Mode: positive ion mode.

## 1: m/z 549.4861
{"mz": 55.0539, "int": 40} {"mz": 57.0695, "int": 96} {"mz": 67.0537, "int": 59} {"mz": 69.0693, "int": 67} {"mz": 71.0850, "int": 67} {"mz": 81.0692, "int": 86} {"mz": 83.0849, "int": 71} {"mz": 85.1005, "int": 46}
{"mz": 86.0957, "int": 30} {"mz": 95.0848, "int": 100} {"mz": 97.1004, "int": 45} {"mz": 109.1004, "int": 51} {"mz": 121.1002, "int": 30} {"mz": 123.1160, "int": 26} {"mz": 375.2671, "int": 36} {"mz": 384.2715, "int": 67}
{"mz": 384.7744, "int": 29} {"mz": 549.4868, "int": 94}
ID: By mass alone: 123.1160 C9H15+, 121.1002 C9H13+, 109.1004 C8H13+, 97.1004 C7H13+, 95.0848 C7H11+, 86.0957 C5H12N+, 85.1005 C6H13+, 83.0849 C6H11+, 81.0692 C6H9+, 71.0850 C5H11+, 69.0693 C5H9+, 67.0537 C5H7+, 57.0695 C4H9+, 55.0539 C4H7+. No formula scored well. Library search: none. RT 17.5 min.

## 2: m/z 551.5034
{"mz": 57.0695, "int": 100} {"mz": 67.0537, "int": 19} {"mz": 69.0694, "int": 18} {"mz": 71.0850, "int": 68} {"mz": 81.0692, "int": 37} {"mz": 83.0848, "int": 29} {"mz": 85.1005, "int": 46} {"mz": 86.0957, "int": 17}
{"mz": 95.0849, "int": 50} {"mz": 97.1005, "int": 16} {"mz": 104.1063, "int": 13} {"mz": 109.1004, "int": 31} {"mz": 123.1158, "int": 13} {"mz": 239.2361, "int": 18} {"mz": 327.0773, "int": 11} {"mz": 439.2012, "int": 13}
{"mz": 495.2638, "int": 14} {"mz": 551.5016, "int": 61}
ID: By mass alone: 123.1158 C9H15+, 109.1004 C8H13+, 104.1063 C5H14NO+, 97.1005 C7H13+, 95.0849 C7H11+, 86.0957 C5H12N+, 85.1005 C6H13+, 83.0848 C6H11+, 81.0692 C6H9+, 71.0850 C5H11+, 69.0694 C5H9+, 67.0537 C5H7+, 57.0695 C4H9+. Candidate ion formulas, none certain: C36H63N4+, score 0.10. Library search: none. RT 17.5 min.

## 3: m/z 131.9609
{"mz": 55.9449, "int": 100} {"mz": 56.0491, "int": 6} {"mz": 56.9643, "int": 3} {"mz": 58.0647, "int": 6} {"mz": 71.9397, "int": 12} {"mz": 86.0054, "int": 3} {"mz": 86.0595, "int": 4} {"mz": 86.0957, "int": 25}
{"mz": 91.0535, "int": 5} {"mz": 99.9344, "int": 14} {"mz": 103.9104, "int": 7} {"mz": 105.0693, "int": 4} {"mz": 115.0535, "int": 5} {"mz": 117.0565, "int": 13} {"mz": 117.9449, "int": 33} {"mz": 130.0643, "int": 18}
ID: Likely inorganic or metal-containing ion. This scan alone may not settle the call. Estimated probability 0.78. RT 17.6 min.

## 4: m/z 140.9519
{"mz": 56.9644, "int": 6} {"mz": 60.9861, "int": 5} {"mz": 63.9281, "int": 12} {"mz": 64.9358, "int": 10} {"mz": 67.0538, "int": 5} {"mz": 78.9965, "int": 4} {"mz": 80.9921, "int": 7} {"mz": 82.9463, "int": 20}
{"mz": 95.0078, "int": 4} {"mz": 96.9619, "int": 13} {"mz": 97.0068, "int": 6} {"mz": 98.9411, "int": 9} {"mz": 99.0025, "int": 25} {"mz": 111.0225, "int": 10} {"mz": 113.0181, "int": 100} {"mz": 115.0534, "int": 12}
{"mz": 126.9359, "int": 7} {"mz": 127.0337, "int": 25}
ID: Losses from the precursor: CO2 to 96.9619. No formula scored well. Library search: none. RT 17.5 min.

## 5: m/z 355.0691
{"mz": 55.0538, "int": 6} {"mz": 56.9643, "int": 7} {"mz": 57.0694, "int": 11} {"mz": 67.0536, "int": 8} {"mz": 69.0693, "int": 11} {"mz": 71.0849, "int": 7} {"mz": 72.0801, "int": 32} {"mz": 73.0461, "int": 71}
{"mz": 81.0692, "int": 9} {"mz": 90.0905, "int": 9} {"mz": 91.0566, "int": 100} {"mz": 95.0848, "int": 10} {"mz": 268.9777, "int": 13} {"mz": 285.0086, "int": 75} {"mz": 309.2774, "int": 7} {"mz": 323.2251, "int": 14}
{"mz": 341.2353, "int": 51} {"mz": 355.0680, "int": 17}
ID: Likely metal adduct ion. Estimated probability 0.97. RT 17.5 min.

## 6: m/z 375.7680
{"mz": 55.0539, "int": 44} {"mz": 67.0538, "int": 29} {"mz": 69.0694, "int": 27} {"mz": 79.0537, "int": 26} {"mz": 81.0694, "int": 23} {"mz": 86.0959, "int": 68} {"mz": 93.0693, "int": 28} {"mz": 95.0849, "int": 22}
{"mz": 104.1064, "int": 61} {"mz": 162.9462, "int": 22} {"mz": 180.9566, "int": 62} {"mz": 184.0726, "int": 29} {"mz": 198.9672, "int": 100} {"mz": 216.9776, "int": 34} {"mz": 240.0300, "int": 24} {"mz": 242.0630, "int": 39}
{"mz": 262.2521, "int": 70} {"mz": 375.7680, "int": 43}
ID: By mass alone: 104.1064 C5H14NO+, 95.0849 C7H11+, 93.0693 C7H9+, 86.0959 C5H12N+, 81.0694 C6H9+, 79.0537 C6H7+, 69.0694 C5H9+, 67.0538 C5H7+, 55.0539 C4H7+. Commonly read as 104.1064 (choline), though other structures fit. No formula scored well. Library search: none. RT 17.5 min.

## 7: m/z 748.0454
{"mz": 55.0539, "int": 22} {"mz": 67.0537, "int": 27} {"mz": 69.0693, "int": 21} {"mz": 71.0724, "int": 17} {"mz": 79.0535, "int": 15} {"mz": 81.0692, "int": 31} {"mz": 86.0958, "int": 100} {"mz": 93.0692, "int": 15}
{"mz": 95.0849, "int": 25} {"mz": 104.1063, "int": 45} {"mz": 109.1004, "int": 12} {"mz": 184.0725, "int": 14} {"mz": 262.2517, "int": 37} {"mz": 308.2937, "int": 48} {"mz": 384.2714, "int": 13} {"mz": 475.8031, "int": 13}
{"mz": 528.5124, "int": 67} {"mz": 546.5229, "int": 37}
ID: By mass alone: 109.1004 C8H13+, 104.1063 C5H14NO+, 95.0849 C7H11+, 93.0692 C7H9+, 86.0958 C5H12N+, 81.0692 C6H9+, 79.0535 C6H7+, 69.0693 C5H9+, 67.0537 C5H7+, 55.0539 C4H7+. Commonly read as 104.1063 (choline), though other structures fit. No formula scored well. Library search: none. RT 17.5 min.

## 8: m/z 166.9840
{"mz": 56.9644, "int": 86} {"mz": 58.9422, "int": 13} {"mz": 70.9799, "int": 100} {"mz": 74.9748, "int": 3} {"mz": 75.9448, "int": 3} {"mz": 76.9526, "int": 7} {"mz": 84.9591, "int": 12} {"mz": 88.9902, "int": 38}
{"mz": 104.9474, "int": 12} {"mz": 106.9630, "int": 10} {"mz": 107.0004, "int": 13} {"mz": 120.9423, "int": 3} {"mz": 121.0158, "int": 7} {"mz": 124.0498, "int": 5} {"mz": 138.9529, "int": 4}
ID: Likely inorganic or metal-containing ion. Estimated probability 0.80. RT 17.5 min.

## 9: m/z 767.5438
{"mz": 67.0537, "int": 9}(C5H7+) {"mz": 71.0724, "int": 14} {"mz": 81.0692, "int": 11}(C6H9+) {"mz": 86.0957, "int": 100}(C5H12N+) {"mz": 95.0848, "int": 8}(C7H11+) {"mz": 104.1062, "int": 38}(C5H14NO+) {"mz": 124.9990, "int": 12} {"mz": 162.9548, "int": 50}(C2H5KO4P+)
{"mz": 184.0724, "int": 38} {"mz": 222.0198, "int": 7} {"mz": 231.0245, "int": 20} {"mz": 240.0299, "int": 29} {"mz": 262.2522, "int": 13} {"mz": 347.1342, "int": 9} {"mz": 465.2412, "int": 29} {"mz": 465.7429, "int": 13}
{"mz": 502.3282, "int": 8} {"mz": 708.4661, "int": 8}(C38H72KNO6P+ (loss of C3H9N))
ID: Likely the lipid SM 36:2;O2 (C41H81N2O6P, [M+K]+). This ion alone may not settle the call. Estimated probability 0.76. RT 17.5 min.

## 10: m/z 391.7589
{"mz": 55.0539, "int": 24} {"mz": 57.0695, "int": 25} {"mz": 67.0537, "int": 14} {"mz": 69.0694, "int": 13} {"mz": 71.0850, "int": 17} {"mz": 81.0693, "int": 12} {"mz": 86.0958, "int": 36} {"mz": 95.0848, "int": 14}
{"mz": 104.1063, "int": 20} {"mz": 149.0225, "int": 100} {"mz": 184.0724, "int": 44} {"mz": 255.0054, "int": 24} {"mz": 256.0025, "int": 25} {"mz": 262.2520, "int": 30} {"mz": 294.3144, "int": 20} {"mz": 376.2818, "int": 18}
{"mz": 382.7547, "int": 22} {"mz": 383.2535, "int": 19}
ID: By mass alone: 104.1063 C5H14NO+, 95.0848 C7H11+, 86.0958 C5H12N+, 81.0693 C6H9+, 71.0850 C5H11+, 69.0694 C5H9+, 67.0537 C5H7+, 57.0695 C4H9+, 55.0539 C4H7+. Commonly read as 104.1063 (choline), though other structures fit. No formula scored well. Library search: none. RT 17.5 min.

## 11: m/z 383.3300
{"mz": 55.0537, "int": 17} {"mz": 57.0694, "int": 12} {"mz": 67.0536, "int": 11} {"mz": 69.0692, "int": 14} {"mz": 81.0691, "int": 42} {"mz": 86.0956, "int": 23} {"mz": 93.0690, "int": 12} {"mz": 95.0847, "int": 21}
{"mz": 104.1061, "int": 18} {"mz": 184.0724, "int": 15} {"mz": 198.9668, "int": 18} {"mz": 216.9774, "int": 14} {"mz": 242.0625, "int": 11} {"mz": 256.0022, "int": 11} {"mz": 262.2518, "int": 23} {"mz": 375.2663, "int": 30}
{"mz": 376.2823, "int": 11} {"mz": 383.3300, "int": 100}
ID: By mass alone: 104.1061 C5H14NO+, 95.0847 C7H11+, 93.0690 C7H9+, 86.0956 C5H12N+, 81.0691 C6H9+, 69.0692 C5H9+, 67.0536 C5H7+, 57.0694 C4H9+, 55.0537 C4H7+. Commonly read as 104.1061 (choline), though other structures fit. No formula scored well. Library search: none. RT 17.5 min.

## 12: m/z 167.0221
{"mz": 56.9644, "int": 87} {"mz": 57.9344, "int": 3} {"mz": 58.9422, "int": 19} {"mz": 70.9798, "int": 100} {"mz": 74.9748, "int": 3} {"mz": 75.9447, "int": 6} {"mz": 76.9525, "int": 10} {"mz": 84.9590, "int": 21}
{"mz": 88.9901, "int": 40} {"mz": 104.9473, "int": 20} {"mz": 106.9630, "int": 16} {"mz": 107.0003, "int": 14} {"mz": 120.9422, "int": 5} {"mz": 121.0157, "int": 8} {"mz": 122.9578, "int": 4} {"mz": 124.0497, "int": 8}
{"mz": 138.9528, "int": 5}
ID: Likely inorganic or metal-containing ion. Estimated probability 0.80. RT 17.5 min.

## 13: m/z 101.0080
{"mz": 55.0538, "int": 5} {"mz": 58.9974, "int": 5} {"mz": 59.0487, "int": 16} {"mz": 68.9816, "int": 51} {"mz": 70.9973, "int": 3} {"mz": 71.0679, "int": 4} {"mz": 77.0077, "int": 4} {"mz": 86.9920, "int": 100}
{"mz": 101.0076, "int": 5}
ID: Reads as magnesium adduct ion (MgC2H5O3+). Estimated probability 0.97. RT 17.5 min.

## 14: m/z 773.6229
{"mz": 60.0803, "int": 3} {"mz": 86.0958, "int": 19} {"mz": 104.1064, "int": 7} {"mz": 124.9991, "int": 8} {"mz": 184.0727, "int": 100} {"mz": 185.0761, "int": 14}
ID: Likely the lipid PC O-36:2 (C44H86NO7P, [M+H]+). The selected precursor is its M+1 isotope peak. Estimated probability 0.85. RT 17.5 min.

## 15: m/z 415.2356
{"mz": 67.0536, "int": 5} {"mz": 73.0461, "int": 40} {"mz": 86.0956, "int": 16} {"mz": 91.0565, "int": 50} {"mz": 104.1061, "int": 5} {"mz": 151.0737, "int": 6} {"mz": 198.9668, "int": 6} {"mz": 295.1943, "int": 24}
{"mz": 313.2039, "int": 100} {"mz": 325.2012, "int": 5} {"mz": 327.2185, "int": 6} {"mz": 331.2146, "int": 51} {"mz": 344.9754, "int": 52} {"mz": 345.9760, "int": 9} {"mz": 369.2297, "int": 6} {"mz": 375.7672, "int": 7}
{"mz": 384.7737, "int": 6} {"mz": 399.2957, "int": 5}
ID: By mass alone: 104.1061 C5H14NO+, 86.0956 C5H12N+. No formula scored well. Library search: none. RT 17.5 min.

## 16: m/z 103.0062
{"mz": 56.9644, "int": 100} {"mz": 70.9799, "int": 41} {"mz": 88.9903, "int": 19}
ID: Reads as calcium adduct ion (CaC2H7O2+). Estimated probability 0.87. RT 17.5 min.

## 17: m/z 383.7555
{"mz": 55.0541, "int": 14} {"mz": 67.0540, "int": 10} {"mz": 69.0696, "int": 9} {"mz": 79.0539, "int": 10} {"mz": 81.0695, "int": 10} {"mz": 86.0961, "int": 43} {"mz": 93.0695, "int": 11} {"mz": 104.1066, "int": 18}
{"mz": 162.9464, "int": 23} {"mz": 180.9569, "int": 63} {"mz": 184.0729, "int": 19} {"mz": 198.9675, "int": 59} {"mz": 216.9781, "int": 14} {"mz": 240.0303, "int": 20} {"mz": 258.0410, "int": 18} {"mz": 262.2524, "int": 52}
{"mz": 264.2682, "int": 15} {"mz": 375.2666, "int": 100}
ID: By mass alone: 104.1066 C5H14NO+, 93.0695 C7H9+, 86.0961 C5H12N+, 81.0695 C6H9+, 79.0539 C6H7+, 69.0696 C5H9+, 67.0540 C5H7+, 55.0541 C4H7+. Commonly read as 104.1066 (choline), though other structures fit. No formula scored well. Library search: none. RT 17.5 min.

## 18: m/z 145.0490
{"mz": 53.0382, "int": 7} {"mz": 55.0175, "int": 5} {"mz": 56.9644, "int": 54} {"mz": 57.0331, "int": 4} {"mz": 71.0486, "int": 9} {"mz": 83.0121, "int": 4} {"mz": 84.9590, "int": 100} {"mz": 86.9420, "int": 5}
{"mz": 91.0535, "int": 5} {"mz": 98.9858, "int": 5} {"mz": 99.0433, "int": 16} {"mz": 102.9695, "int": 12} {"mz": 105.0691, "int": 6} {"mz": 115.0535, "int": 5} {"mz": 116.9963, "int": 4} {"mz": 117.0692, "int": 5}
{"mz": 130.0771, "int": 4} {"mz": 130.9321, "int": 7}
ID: Ion formula C6H9O4+; adduct and structure open. Much of the strong signal is not assigned to this ion. RT 17.5 min.

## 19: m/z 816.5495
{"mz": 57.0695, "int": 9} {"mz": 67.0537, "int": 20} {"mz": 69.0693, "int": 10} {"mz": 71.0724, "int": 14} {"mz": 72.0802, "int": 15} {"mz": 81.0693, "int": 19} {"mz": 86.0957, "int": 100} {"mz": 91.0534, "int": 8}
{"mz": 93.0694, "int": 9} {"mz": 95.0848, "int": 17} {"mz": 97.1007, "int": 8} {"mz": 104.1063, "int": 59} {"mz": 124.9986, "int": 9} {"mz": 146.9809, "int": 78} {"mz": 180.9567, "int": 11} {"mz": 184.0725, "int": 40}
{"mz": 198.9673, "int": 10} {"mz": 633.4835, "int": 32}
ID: By mass alone: 104.1063 C5H14NO+, 97.1007 C7H13+, 95.0848 C7H11+, 93.0694 C7H9+, 91.0534 C7H7+, 86.0957 C5H12N+, 81.0693 C6H9+, 72.0802 C4H10N+, 69.0693 C5H9+, 67.0537 C5H7+, 57.0695 C4H9+. Commonly read as 104.1063 (choline), though other structures fit. No formula scored well. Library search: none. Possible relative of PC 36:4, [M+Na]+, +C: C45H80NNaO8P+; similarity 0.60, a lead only. RT 17.5 min.

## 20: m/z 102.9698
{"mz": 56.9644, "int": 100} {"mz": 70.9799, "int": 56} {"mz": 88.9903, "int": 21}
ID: Reads as calcium adduct ion (CaCH3O3+). Estimated probability 0.91. RT 17.5 min.

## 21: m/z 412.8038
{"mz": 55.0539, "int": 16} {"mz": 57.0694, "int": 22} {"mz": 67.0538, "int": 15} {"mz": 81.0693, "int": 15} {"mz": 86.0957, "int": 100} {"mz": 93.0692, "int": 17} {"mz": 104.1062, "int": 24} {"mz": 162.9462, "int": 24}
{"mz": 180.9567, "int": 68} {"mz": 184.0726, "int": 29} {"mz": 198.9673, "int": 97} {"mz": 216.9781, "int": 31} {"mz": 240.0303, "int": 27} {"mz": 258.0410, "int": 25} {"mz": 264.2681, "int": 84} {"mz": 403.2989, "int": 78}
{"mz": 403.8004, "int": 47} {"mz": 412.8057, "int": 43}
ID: By mass alone: 104.1062 C5H14NO+, 93.0692 C7H9+, 86.0957 C5H12N+, 81.0693 C6H9+, 67.0538 C5H7+, 57.0694 C4H9+, 55.0539 C4H7+. Commonly read as 104.1062 (choline), though other structures fit. No formula scored well. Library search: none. RT 17.5 min.

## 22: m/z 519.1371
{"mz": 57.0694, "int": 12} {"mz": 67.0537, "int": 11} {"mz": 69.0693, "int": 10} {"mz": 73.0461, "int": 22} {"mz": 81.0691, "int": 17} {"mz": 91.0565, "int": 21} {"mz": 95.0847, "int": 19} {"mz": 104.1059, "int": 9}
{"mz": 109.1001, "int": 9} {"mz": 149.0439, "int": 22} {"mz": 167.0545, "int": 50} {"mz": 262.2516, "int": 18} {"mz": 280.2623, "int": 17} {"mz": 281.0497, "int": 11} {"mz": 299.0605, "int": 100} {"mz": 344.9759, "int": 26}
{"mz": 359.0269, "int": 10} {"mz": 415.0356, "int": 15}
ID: By mass alone: 149.0439 C5H9O5+, 109.1001 C8H13+, 104.1059 C5H14NO+, 95.0847 C7H11+, 81.0691 C6H9+, 69.0693 C5H9+, 67.0537 C5H7+, 57.0694 C4H9+. No formula scored well. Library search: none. RT 17.5 min.

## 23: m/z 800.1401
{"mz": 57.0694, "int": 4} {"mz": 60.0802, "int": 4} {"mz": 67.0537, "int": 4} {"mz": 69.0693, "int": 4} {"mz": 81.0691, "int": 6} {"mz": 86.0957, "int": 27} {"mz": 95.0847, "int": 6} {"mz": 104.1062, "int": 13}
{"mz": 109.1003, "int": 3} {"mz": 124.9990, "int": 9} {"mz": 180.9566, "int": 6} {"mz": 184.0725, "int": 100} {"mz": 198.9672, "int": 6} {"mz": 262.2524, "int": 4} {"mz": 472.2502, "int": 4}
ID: By mass alone: 104.1062 C5H14NO+, 95.0847 C7H11+, 86.0957 C5H12N+, 81.0691 C6H9+. No formula scored well. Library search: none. RT 17.5 min.

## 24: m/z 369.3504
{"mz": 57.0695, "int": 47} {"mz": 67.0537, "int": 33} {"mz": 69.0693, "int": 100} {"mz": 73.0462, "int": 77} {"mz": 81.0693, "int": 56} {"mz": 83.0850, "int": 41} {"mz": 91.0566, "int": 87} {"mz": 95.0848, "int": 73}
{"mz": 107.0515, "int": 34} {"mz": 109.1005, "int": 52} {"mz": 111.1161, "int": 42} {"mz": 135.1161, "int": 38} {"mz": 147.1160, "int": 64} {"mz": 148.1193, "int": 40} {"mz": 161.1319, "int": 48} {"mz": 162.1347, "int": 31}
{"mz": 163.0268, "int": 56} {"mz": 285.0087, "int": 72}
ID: By mass alone: 147.1160 C11H15+, 135.1161 C10H15+, 111.1161 C8H15+, 109.1005 C8H13+, 95.0848 C7H11+, 83.0850 C6H11+, 81.0693 C6H9+, 69.0693 C5H9+, 67.0537 C5H7+, 57.0695 C4H9+. No formula scored well. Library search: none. RT 17.5 min.

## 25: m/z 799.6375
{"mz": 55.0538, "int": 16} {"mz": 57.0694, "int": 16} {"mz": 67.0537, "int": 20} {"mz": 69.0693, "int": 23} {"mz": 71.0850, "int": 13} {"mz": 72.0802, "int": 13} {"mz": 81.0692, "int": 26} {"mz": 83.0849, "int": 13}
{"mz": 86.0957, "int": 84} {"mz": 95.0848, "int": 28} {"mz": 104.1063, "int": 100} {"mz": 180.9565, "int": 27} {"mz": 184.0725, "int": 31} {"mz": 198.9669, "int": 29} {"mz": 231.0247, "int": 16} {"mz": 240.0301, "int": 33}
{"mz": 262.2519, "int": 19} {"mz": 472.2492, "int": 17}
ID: By mass alone: 104.1063 C5H14NO+, 95.0848 C7H11+, 86.0957 C5H12N+, 83.0849 C6H11+, 81.0692 C6H9+, 72.0802 C4H10N+, 71.0850 C5H11+, 69.0693 C5H9+, 67.0537 C5H7+, 57.0694 C4H9+, 55.0538 C4H7+. Commonly read as 104.1063 (choline), though other structures fit. No formula scored well. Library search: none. RT 17.5 min.

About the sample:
Organism: Homo sapiens
Instrument: Orbitrap Fusion Lumos
This injection: method: C18 HSS T3, positive mode; material: plasma (NIST SRM 1950); extract: cold ethanol protein precipitation
Project: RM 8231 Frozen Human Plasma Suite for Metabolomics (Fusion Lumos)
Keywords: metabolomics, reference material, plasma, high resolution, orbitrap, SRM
